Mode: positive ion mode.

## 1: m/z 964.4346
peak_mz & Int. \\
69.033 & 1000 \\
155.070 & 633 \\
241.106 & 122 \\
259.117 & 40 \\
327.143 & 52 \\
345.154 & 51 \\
Ion C44H70NO22+, likely [M+NH4]+ of C44H66O22; structure open. Another ion of the same compound would help confirm this. (p = 0.83). Elutes at 433 s.
Peak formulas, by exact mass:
- 345.154 C16H25O8+
- 327.143 C16H23O7+
- 259.117 C12H19O6+
- 241.106 C12H17O5+
- 155.070 C8H11O3+
- 69.033 C4H5O+

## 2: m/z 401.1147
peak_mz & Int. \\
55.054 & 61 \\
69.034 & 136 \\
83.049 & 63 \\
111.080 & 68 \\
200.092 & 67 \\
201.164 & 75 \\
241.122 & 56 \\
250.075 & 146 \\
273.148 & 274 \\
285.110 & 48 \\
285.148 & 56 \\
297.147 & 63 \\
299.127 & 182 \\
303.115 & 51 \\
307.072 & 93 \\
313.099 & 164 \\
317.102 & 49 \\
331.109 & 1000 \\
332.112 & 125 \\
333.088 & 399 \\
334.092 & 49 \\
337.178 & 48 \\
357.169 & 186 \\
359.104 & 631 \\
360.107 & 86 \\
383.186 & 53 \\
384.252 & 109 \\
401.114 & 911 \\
Precursor loses C2H2O to 359.104. Formula candidates: C21H22O6P+, score 0.55; C22H22ClO5+, score 0.11. The first would be C21H21O6P as [M+H]+. Under C21H22O6P+: fragments: 359.104 C19H20O5P+, 333.088 C17H18O5P+, 331.109 C18H20O4P+, 313.099 C18H18O3P+, 307.072 C15H16O5P+, 303.115 C17H20O3P+, 297.147 C19H21O3+, 285.148 C18H21O3+, 241.122 C16H17O2+, 111.080 C7H11O+, 83.049 C5H7O+, 69.034 C4H5O+, 55.054 C4H7+. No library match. Elutes at 428 s.

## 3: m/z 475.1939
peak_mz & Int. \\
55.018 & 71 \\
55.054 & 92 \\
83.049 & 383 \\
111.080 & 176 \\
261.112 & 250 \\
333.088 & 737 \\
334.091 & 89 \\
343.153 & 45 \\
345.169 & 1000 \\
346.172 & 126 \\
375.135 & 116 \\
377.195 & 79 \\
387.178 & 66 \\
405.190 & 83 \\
Low-mass fragments fit 111.080 C7H11O+, 83.049 C5H7O+, 55.054 C4H7+, 55.018 C3H3O+. No confident formula. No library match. Elutes at 427 s.

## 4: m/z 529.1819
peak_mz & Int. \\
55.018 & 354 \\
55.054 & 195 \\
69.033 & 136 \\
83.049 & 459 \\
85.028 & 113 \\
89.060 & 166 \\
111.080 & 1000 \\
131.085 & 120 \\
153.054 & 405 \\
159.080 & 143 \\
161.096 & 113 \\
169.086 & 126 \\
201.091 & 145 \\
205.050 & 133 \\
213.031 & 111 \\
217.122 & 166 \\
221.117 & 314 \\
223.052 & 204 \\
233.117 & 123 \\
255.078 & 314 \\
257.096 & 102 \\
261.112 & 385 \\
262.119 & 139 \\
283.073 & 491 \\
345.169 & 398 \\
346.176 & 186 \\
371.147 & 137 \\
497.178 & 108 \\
Low-mass fragments fit 153.054 C8H9O3+, 131.085 C10H11+, 111.080 C7H11O+, 89.060 C4H9O2+, 85.028 C4H5O2+, 83.049 C5H7O+, 69.033 C4H5O+, 55.054 C4H7+, 55.018 C3H3O+. Formula candidates: C29H30NaO8+, score 0.33. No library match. Elutes at 427 s.

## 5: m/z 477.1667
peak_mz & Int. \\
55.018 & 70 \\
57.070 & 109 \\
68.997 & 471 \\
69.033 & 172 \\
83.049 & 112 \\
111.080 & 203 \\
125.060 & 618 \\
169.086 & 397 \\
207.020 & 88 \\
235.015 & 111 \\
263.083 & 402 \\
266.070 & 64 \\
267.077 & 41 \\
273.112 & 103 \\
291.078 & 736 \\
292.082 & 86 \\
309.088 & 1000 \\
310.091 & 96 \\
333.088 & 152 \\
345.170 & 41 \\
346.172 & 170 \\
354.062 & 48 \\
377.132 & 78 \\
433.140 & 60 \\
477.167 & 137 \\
Low-mass fragments fit 125.060 C7H9O2+, 111.080 C7H11O+, 83.049 C5H7O+, 69.033 C4H5O+, 57.070 C4H9+, 55.018 C3H3O+. No confident formula. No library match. Elutes at 423 s.

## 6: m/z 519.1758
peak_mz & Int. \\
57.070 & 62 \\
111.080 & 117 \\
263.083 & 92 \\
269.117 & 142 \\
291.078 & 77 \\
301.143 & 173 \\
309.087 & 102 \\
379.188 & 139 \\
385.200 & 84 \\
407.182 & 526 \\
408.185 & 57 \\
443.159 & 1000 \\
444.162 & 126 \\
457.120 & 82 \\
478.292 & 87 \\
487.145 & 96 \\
Low-mass fragments fit 111.080 C7H11O+, 57.070 C4H9+. No confident formula. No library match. Elutes at 434 s.

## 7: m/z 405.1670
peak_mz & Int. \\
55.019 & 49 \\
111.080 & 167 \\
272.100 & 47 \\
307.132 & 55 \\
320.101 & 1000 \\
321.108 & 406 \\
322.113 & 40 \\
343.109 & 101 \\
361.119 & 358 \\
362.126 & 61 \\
Ion C23H26NaO5+, likely [M+Na]+ of C23H26O5; structure open. (p = 0.80). Elutes at 438 s.
Peak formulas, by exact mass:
- 321.108 C18H18NaO4+ loss of C5H8O
- 320.101 C18H17NaO4+•
- 307.132 C20H19O3+ loss of C3H7NaO2
- 111.080 C7H11O+

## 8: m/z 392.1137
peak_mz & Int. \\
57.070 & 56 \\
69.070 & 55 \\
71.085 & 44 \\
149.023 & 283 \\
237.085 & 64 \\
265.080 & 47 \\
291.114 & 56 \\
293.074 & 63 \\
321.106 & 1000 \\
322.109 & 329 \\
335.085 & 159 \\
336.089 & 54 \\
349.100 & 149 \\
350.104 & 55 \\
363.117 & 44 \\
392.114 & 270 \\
Low-mass fragments fit 69.070 C5H9+, 57.070 C4H9+. No confident formula. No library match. Elutes at 434 s.

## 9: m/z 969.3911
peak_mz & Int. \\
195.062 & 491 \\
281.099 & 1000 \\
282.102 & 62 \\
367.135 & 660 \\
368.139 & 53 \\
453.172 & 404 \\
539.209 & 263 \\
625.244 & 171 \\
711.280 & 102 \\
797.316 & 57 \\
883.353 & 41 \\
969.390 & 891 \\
Ion C44H66NaO22+, likely [M+Na]+ of C44H66O22; structure open. (p = 0.89). Elutes at 433 s.
Structure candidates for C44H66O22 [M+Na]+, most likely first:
- CC1CC(=O)OC(C)CC(=O)OC(C)CC(=O)OC(C)CC(=O)OC(C)CC(=O)OC(C)CC(=O)OC(C)CC(=O)OC(C)CC(=O)OC(C)CC(=O)OC(C)CC(=O)OC(C)CC(=O)O1 (in silico) 0.20
- other 0.80
Peak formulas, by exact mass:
- 969.390 C44H66NaO22+ precursor
- 883.353 C40H60NaO20+ loss of C4H6O2
- 797.316 C36H54NaO18+
- 711.280 C32H48NaO16+
- 625.244 C28H42NaO14+
- 539.209 C24H36NaO12+
- 453.172 C20H30NaO10+
- 367.135 C16H24NaO8+
- 281.099 C12H18NaO6+
- 195.062 C8H12NaO4+

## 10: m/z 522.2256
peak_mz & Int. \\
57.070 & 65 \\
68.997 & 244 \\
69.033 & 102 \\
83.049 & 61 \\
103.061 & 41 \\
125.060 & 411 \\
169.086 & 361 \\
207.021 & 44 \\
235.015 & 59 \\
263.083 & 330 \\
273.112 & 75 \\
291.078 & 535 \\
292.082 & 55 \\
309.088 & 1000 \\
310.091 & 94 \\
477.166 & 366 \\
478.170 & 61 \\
Low-mass fragments fit 125.060 C7H9O2+, 83.049 C5H7O+, 69.033 C4H5O+, 57.070 C4H9+. No confident formula. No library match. Elutes at 430 s.

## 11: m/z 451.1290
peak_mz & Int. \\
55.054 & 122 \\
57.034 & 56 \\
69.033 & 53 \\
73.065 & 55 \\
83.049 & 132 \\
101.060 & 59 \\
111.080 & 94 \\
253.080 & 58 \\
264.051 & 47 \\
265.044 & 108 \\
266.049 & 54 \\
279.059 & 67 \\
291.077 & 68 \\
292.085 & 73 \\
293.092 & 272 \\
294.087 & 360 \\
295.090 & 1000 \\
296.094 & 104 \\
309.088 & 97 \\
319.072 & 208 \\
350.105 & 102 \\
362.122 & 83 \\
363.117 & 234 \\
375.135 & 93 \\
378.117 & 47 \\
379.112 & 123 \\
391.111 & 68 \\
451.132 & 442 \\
Low-mass fragments fit 111.080 C7H11O+, 101.060 C5H9O2+, 83.049 C5H7O+, 73.065 C4H9O+, 69.033 C4H5O+, 57.034 C3H5O+, 55.054 C4H7+. Formula candidates: C22H24N2NaO5S+, score 0.16. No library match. Elutes at 424 s.

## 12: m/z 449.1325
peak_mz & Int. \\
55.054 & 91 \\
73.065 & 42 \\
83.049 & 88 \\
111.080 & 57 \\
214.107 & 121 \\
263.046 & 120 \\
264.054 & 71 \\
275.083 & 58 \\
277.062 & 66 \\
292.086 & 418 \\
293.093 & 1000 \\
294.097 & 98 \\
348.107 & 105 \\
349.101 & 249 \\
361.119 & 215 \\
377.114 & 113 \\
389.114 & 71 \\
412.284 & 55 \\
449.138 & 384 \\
Low-mass fragments fit 111.080 C7H11O+, 83.049 C5H7O+, 55.054 C4H7+. No confident formula. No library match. Elutes at 424 s.

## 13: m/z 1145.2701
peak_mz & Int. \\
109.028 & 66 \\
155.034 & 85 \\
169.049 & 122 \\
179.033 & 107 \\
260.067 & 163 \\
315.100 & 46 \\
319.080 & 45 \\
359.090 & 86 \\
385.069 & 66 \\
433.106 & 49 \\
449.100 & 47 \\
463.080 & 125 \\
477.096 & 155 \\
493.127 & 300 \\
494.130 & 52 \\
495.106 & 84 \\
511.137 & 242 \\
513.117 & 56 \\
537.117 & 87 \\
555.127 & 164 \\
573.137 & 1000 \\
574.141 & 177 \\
Ion formula C62H49O22+; adduct and structure open. Some main peaks are unassigned, so the spectrum may be mixed. Elutes at 425 s.

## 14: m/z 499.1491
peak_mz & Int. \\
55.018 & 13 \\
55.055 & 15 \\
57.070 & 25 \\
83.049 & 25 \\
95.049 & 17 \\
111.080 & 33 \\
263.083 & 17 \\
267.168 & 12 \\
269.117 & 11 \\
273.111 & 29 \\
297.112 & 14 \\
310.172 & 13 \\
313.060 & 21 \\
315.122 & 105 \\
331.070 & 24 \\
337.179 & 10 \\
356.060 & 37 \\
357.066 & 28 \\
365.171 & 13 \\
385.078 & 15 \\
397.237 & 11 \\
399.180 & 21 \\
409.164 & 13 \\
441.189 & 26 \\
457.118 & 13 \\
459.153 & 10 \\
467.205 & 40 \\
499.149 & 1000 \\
Low-mass fragments fit 111.080 C7H11O+, 95.049 C6H7O+, 83.049 C5H7O+, 57.070 C4H9+, 55.055 C4H7+, 55.018 C3H3O+. No confident formula. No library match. Elutes at 439 s.

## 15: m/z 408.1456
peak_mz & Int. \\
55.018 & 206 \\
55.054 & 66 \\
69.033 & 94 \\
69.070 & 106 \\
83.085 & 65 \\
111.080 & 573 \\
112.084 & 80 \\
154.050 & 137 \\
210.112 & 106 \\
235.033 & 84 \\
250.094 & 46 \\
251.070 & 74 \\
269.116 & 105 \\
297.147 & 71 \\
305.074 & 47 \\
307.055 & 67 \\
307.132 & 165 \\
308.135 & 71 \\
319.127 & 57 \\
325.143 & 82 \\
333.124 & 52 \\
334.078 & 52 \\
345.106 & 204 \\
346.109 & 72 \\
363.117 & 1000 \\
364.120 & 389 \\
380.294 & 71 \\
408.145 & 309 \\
Low-mass fragments fit 154.050 C7H8NO3+, 111.080 C7H11O+, 83.085 C6H11+, 69.070 C5H9+, 69.033 C4H5O+, 55.054 C4H7+, 55.018 C3H3O+. No confident formula. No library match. Elutes at 425 s.

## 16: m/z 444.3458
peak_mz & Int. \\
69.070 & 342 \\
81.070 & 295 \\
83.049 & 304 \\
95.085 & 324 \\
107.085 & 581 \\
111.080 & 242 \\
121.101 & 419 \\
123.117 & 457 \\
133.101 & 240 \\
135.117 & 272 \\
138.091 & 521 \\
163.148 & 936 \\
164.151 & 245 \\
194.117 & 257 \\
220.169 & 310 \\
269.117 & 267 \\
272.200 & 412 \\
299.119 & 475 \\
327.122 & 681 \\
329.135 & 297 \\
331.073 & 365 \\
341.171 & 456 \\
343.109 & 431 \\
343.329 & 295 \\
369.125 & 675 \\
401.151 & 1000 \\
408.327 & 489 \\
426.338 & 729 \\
Best ion formula, uncertain: C28H46NO3+. (p = 0.84). Elutes at 436 s.
Peak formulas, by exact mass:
- 408.327 C28H42NO+ loss of 2 H2O
- 272.200 C18H26NO+
- 220.169 C14H22NO+
- 194.117 C11H16NO2+
- 163.148 C12H19+
- 138.091 C8H12NO+
- 135.117 C10H15+
- 133.101 C10H13+
- 123.117 C9H15+
- 121.101 C9H13+
- 111.080 C7H11O+
- 107.085 C8H11+
- 95.085 C7H11+
- 83.049 C5H7O+
- 81.070 C6H9+
- 69.070 C5H9+

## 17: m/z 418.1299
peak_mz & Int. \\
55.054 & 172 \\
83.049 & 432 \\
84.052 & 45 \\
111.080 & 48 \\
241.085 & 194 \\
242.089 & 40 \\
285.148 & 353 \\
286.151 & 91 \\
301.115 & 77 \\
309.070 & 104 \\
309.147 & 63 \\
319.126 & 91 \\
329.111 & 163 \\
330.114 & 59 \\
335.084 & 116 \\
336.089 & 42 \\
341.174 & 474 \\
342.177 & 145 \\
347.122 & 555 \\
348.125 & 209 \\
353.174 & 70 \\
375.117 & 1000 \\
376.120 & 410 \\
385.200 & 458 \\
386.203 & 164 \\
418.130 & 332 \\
Low-mass fragments fit 83.049 C5H7O+, 55.054 C4H7+. No confident formula. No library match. Elutes at 425 s.

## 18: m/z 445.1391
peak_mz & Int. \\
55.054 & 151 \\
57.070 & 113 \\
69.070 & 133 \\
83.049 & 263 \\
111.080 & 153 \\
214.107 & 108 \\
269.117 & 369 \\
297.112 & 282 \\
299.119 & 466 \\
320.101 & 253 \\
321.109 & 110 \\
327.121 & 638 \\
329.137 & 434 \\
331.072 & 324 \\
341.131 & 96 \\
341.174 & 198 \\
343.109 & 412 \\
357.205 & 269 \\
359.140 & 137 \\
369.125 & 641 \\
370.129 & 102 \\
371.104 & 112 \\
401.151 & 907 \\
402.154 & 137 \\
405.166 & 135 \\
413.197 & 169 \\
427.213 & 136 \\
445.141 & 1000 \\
Best ion formula, uncertain: C24H26ClO6+. Another ion of the same compound would help confirm this. (p = 0.57). Elutes at 439 s.
Peak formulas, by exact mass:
- 445.141 C24H26ClO6+ precursor
- 401.151 C23H26ClO4+ loss of CO2
- 371.104 C21H20ClO4+ loss of C3H6O2
- 369.125 C22H22ClO3+ loss of C2H4O3
- 359.140 C21H24ClO3+ loss of C3H2O3
- 343.109 C20H20ClO3+
- 341.174 C21H25O4+
- 341.131 C21H22ClO2+
- 331.072 C18H16ClO4+
- 329.137 C19H21O5+
- 327.121 C19H19O5+
- 320.101 C14H21ClO6+•
- 299.119 C19H20ClO+
- 297.112 C18H17O4+
- 269.117 C17H17O3+
- 111.080 C7H11O+
- 83.049 C5H7O+
- 69.070 C5H9+
- 57.070 C4H9+
- 55.054 C4H7+

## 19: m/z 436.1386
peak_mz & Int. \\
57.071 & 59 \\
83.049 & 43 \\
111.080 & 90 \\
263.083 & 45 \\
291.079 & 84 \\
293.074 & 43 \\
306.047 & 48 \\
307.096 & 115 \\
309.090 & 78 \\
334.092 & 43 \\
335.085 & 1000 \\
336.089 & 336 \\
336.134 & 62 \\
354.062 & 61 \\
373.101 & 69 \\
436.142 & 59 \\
Precursor loses C5H7NO3 to 307.096. Low-mass fragments fit 111.080 C7H11O+. No confident formula. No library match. Elutes at 432 s.

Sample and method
Species: Alternaria
Mass spectrometer: Q Exactive
Time: 3 weeks
Extract: ethyl acetate
Method: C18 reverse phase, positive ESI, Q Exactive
Material: fungal culture extract
Dataset: Chemical and Genetic Fungal Diversity
